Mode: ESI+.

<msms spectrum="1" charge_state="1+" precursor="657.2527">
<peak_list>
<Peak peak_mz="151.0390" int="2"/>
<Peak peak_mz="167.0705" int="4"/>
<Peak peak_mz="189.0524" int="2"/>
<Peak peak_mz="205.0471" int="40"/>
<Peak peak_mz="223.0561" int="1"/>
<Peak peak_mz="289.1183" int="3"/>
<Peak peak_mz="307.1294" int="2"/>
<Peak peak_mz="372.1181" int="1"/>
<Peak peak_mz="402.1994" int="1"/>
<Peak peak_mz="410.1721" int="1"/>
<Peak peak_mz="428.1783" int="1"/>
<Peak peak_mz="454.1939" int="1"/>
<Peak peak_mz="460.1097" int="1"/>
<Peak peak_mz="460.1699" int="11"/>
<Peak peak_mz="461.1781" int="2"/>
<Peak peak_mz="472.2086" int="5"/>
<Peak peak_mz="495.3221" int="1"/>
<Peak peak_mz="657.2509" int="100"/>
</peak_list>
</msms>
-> Best ion formula, uncertain: C33H38N4NaO9+. This ion alone may not settle the call. Confidence 0.71. Retention time: 283 s.

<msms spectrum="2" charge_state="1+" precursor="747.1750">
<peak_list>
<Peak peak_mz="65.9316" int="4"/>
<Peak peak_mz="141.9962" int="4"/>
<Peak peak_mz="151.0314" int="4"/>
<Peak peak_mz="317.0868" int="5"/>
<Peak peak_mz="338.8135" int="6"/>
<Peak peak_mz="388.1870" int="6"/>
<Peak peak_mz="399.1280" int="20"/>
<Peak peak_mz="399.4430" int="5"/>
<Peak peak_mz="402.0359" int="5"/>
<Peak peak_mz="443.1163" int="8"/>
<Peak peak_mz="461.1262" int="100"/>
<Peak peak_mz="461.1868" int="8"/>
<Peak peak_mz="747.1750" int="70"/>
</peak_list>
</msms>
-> [M+Na]+ of C32H36O19; a weak lead is CC(O)(CC(=O)O)CC(=O)OCC1OC(Oc2c(-c3ccc(O)cc3)oc3cc(O)cc(O)c3c2=O)C(OC2OCC(O)(CO)C2O)C(O)C1O or something close to it. Confidence 0.51. Retention time: 283 s.
Chance of each structure for C32H36O19 [M+Na]+: 0.39 CC(O)(CC(=O)O)CC(=O)OCC1OC(Oc2c(-c3ccc(O)cc3)oc3cc(O)cc(O)c3c2=O)C(OC2OCC(O)(CO)C2O)C(O)C1O; 0.61 other

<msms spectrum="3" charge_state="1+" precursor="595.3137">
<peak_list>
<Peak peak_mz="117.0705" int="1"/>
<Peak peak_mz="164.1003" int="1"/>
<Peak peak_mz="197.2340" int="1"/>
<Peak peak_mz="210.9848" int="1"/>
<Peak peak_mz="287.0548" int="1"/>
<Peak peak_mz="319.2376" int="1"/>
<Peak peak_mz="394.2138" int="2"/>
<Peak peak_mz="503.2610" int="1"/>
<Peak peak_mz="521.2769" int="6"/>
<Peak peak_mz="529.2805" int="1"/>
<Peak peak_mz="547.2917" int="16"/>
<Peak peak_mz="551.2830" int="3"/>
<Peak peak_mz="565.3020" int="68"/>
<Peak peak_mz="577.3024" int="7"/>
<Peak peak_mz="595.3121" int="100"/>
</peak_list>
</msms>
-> Precursor loses H2O to 577.3024, CH2O to 565.3020. Ion C31H47O11+, likely [M+H]+ of C31H46O11; structure open. A better scan would help confirm this. Confidence 0.83. Retention time: 284 s.
Chance of each structure for C31H46O11 [M+H]+: 0.10 CC(=O)OC1CC2(O)C3CCC4(O)CC(OC5OC(C)C(O)C(O)C5O)CCC4(C)C3CCC2(C)C1C1=CC(=O)OC1 (in silico); 0.90 other

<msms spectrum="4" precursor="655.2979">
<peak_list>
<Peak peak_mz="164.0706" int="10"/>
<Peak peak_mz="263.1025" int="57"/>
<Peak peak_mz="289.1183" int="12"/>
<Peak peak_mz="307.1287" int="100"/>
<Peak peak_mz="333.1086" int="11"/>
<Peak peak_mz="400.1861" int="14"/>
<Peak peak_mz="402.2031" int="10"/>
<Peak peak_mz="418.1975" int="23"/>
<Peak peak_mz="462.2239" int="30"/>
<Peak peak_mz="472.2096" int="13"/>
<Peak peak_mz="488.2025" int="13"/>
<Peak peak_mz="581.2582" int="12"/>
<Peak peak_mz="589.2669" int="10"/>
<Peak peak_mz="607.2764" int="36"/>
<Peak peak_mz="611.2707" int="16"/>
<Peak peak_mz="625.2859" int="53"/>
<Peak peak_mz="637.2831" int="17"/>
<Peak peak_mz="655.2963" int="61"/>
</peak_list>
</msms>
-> Precursor loses CH2O to 625.2859. Ion formula C32H47O14+; adduct and structure open. A better scan would help confirm this. Retention time: 284 s.

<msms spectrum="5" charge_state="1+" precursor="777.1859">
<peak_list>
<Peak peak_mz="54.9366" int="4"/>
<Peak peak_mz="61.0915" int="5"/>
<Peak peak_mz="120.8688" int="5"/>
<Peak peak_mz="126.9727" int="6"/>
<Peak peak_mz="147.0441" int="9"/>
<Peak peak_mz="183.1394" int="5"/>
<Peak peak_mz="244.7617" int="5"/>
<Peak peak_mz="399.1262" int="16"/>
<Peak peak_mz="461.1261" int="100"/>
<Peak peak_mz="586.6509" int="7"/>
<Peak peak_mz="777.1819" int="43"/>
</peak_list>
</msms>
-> Best ion formula, uncertain: C33H38NaO20+. Confidence 0.51. Retention time: 284 s.

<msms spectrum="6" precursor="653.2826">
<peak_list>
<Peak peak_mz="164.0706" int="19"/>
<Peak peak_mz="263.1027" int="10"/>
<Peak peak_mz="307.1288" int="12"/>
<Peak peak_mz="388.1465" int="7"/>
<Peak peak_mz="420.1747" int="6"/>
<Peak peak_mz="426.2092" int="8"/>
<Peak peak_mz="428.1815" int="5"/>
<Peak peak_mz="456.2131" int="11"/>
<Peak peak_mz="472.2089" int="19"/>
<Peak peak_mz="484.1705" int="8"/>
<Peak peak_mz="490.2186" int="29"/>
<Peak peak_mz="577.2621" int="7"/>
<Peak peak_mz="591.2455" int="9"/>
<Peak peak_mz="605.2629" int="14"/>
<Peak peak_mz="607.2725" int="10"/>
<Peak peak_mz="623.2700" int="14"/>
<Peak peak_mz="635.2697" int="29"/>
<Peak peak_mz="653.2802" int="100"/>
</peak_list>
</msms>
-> Best ion formula, uncertain: C33H41N4O10+. This ion alone may not settle the call. Confidence 0.77. Retention time: 284 s.

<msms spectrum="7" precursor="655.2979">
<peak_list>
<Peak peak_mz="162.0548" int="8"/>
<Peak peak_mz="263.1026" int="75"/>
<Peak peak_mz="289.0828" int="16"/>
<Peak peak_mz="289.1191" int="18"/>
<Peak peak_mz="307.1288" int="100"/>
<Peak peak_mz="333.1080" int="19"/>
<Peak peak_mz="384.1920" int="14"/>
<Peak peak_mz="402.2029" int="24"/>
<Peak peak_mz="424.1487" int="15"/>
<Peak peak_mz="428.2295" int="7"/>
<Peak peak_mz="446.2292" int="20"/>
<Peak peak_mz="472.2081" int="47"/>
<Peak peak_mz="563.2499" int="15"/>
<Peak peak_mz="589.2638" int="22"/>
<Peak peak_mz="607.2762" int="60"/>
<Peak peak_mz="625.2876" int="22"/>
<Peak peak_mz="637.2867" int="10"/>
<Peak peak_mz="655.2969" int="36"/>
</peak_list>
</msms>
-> Precursor loses CH2O to 625.2876. Best ion formula, uncertain: C32H47O14+. A better scan would help confirm this. Retention time: 285 s.

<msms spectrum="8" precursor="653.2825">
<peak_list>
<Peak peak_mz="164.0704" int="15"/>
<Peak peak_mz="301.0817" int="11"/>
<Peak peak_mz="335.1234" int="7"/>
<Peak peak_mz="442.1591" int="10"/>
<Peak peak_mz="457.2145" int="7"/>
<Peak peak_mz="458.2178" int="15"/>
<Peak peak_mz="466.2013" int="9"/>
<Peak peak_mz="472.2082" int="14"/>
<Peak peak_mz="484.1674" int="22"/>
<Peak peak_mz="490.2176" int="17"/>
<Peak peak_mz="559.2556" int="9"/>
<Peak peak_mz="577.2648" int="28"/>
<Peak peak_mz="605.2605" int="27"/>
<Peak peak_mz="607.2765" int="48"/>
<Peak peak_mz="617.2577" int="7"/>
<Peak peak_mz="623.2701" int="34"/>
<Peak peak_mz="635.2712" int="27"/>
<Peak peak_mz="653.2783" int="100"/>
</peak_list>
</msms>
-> Precursor loses H2O to 635.2712, CH2O2 to 607.2765. Retention time: 286 s.

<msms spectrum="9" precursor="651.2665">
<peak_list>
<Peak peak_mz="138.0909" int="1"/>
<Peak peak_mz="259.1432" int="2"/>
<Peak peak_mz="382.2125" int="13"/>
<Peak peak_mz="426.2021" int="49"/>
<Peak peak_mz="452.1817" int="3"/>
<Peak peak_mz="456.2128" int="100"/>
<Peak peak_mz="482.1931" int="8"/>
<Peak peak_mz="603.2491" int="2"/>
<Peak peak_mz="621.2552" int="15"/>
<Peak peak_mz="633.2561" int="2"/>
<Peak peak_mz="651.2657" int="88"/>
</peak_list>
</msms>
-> Precursor loses CH2O to 621.2552. Best ion formula, uncertain: C33H39N4O10+. A better scan would help confirm this. Confidence 0.72. Retention time: 286 s.

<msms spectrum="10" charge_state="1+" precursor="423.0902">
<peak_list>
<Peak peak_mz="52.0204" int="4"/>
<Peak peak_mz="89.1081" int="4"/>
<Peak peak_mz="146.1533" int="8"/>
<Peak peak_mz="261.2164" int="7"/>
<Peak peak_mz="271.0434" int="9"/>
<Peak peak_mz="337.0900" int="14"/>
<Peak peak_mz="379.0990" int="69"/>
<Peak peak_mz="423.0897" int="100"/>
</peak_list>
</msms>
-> Precursor loses C3H2O3 to 337.0900. Fragments: 337.0900 C14H18NaO8+, 271.0434 C9H12NaO8+. Ion C17H20NaO11+, likely [M+Na]+ of C17H20O11; structure open. Retention time: 286 s.

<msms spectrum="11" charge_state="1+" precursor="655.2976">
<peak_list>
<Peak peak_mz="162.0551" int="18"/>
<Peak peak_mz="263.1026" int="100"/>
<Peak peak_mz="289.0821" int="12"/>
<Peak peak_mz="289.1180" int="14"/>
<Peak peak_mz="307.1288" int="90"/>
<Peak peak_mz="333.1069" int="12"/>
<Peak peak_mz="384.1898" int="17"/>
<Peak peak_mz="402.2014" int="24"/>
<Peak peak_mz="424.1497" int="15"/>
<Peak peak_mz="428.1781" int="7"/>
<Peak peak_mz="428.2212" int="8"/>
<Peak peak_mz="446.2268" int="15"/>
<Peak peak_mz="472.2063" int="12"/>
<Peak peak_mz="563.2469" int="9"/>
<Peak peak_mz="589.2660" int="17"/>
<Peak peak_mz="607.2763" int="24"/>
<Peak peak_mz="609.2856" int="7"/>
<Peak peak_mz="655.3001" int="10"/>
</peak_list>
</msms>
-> Ion formula C32H47O14+; adduct and structure open. A better scan would help confirm this. Some main peaks are unassigned, so the spectrum may be mixed. Retention time: 287 s.

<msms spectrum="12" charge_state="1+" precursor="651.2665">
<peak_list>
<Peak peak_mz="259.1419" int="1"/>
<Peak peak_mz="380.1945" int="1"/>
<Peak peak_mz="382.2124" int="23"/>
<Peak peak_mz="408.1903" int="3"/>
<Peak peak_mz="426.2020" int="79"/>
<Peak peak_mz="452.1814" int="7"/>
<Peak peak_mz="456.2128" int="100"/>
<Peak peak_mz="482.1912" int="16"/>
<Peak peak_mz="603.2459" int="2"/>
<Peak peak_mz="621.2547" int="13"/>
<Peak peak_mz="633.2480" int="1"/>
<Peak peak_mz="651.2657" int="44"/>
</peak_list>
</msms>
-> Precursor loses CH2O to 621.2547. Best ion formula, uncertain: C33H39N4O10+. A better scan would help confirm this. Confidence 0.72. Retention time: 287 s.

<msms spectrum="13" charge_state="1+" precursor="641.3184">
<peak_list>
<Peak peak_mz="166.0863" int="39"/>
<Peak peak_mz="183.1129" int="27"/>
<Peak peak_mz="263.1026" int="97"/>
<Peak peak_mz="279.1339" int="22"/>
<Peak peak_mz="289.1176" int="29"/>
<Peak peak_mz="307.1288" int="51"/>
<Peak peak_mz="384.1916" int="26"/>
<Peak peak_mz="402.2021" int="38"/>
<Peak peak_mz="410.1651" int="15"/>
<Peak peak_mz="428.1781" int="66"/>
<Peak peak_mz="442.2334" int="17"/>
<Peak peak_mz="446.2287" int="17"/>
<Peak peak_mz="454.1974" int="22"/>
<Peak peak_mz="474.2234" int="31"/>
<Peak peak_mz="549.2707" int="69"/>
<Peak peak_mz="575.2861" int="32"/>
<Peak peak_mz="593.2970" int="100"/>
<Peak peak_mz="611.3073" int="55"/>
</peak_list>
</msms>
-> Precursor loses CH2O to 611.3073. Candidate ion formulas, none certain: C33H45N4O9+ (score 0.39, explains 92%). Retention time: 290 s.

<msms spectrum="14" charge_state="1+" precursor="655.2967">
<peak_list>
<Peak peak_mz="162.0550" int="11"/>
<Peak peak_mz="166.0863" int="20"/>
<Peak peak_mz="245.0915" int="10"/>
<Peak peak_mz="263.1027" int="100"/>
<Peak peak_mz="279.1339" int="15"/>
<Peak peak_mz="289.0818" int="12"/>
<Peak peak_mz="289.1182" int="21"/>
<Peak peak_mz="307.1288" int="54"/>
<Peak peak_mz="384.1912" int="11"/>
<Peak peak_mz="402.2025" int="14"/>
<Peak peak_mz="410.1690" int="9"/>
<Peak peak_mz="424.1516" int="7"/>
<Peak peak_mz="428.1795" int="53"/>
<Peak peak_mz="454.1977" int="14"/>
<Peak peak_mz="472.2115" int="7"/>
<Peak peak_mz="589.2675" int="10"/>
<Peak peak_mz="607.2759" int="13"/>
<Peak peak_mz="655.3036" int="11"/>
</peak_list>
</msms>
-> Ion formula C32H47O14+; adduct and structure open. A better scan would help confirm this. Some main peaks are unassigned, so the spectrum may be mixed. Retention time: 290 s.

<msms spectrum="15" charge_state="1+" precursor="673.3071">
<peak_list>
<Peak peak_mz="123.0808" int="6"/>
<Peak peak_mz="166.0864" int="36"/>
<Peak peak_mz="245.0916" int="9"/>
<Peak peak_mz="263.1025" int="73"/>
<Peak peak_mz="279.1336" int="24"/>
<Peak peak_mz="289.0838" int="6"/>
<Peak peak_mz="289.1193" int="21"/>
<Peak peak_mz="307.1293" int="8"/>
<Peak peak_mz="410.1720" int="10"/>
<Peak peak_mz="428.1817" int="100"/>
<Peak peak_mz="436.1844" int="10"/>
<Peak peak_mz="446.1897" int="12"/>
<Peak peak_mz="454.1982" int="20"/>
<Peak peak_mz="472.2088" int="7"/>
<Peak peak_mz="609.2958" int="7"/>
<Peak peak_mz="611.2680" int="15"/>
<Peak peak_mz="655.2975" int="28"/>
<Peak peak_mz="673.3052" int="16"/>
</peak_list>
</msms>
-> Precursor loses H2O to 655.2975. Ion formula C32H49O15+; adduct and structure open. A better scan would help confirm this. Some main peaks are unassigned, so the spectrum may be mixed. Retention time: 291 s.

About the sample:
Species: Asplenium musifolium
Instrument: Orbitrap Fusion
Setting: botanical garden, adult live plants
Material: leaf
Dataset: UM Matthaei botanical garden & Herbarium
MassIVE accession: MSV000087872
